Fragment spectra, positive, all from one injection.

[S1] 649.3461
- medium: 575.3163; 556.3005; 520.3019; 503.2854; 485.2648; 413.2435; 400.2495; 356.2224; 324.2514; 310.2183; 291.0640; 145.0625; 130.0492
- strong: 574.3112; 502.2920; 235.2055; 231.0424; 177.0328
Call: Neutral losses: C2H5NO2 to 574.3112, C5H7NO3 to 520.3019, C6H10O4 to 503.2854. Eluted at 336 s.

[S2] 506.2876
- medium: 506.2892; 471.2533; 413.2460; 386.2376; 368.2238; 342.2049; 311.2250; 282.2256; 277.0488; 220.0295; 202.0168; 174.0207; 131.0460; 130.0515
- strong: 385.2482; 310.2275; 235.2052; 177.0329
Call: Candidate ion formulas, none certain: C26H40N3O7+ (score 0.15, explains 94%). Neutral losses: H2O + NH3 to 471.2533. Eluted at 339 s.

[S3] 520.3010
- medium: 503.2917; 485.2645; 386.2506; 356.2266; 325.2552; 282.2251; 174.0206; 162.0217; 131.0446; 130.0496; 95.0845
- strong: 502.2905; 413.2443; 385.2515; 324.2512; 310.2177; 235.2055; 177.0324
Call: Candidate ion formulas, none certain: C27H42N3O7+ (score 0.21, explains 96%). Neutral losses: H2O to 502.2905, H2O + NH3 to 485.2645. Eluted at 340 s.

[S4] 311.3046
- weak: 248.1058; 228.1329; 219.0766; 207.0827; 185.0694; 167.0672; 161.0779; 138.1339; 135.1209; 121.1001 [C9H13+ loss of C10H26N2O]; 116.0507; 110.0697; 99.0431; 97.1061; 91.0586
- medium: 295.2792; 95.0856 [C7H11+]
- strong: 294.2778 [C19H36NO+ loss of NH3]
Call: A weak lead: FA 15:1 amide of putrescine, C19H38N2O, [M+H]+. Eluted at 365 s.

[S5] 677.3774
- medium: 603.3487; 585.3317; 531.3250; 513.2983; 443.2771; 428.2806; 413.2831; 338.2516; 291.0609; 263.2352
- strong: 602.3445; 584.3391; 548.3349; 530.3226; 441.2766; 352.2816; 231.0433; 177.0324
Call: Neutral losses: C2H5NO2 to 602.3445, C5H7NO3 to 548.3349. Eluted at 366 s.

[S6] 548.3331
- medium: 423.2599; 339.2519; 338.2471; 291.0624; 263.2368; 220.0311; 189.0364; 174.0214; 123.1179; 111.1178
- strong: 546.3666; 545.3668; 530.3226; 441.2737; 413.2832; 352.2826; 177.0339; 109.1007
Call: Neutral losses: H2O to 530.3226. Small ions: 123.1179 C9H15+, 111.1178 C8H15+. Eluted at 373 s.

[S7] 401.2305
- medium: 401.2296 [precursor]; 366.2144; 269.1536 [C18H21O2+ loss of C6H12O3]; 241.1208 [C16H17O2+ loss of C8H16O3]; 215.1764; 201.0908 [C13H13O2+]; 189.0910 [C12H13O2+]; 165.0540 [C9H9O3+]; 152.0411; 135.0451 [C8H7O2+]; 133.0272 [C8H5O2+]; 119.0867 [C9H11+]; 109.0994 [C8H13+]; 107.0871 [C8H11+]; 93.0689 [C7H9+]
- strong: 383.2216 [C24H31O4+ loss of H2O]; 365.2094 [C24H29O3+ loss of 2 H2O]; 151.0382 [C8H7O3+]
Call: Best ion formula, uncertain: C24H33O5+. Eluted at 374 s.
Possible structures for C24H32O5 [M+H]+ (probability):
Marinobufagenin, CC12CCC(O)CC1(O)CCC1C2CCC2(C)C(c3ccc(=O)oc3)CC3OC312 24%
12beta-hydroxyresibufogenin, CC12CCC(O)CC1CCC1C2CC(O)C2(C)C(c3ccc(=O)oc3)CC3OC312 5%
Desacetylcinobufagin, CC12CCC(O)CC1CCC1C2CCC2(C)C(c3ccc(=O)oc3)C(O)C3OC132 4%
none of these 67%

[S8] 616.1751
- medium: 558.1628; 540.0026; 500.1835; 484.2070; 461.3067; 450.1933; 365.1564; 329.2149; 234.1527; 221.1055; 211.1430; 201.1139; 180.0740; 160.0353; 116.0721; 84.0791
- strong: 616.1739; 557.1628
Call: Small ions: 116.0721 C5H10NO2+, 84.0791 C5H10N+. Eluted at 378 s.

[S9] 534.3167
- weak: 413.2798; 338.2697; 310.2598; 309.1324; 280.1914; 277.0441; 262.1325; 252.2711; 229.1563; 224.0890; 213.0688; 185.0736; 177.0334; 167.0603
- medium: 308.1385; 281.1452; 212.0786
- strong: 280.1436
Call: Candidate ion formulas, none certain: C26H49NO8P+ (score 0.13, explains 97%). Eluted at 378 s.

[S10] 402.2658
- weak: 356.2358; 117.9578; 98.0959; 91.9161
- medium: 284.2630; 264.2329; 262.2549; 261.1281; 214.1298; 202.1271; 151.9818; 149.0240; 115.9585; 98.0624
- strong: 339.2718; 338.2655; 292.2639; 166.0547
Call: Candidate ion formulas, none certain: C21H40NO4S+ (score 0.34, explains 67%). Small ions: 98.0959 C6H12N+. Eluted at 394 s.

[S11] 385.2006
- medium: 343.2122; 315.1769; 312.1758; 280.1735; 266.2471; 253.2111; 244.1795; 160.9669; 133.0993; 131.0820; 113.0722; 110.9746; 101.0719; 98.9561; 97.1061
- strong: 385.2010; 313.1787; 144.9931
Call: Neutral losses: C2H8NO4P to 244.1795. Small ions: 113.0722 C5H9N2O+, 101.0719 C4H9N2O+. Eluted at 412 s.

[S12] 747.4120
- weak: 387.1986; 315.1796; 263.1956 [C15H28NaO2+]; 166.9721; 146.9883
- medium: 386.2029; 314.1834; 144.9925 [C3H6NaO3S+]
- strong: 385.2005; 313.1798
Call: Best ion formula, uncertain: C36H68NaO10S2+. Eluted at 413 s.

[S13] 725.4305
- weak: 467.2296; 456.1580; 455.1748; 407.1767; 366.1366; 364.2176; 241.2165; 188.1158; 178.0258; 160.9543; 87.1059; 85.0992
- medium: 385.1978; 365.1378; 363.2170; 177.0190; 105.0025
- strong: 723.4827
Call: Best ion formula, uncertain: C36H69O10S2+. This ion alone may not settle the call. Eluted at 414 s.

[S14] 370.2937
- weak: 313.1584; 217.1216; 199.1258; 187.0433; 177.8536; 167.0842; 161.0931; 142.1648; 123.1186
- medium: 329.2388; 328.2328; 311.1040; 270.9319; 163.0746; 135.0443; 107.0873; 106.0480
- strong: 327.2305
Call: Small ions: 123.1186 C9H15+, 107.0873 C8H11+. Eluted at 450 s.

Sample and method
Source given for the study: environmental samples
Mass spectrometer: maXis
Preparation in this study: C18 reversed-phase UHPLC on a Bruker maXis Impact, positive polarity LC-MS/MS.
Material: bacterial isolate
Setting: cave
Project: Cave Bacteria Metabolic Profiling
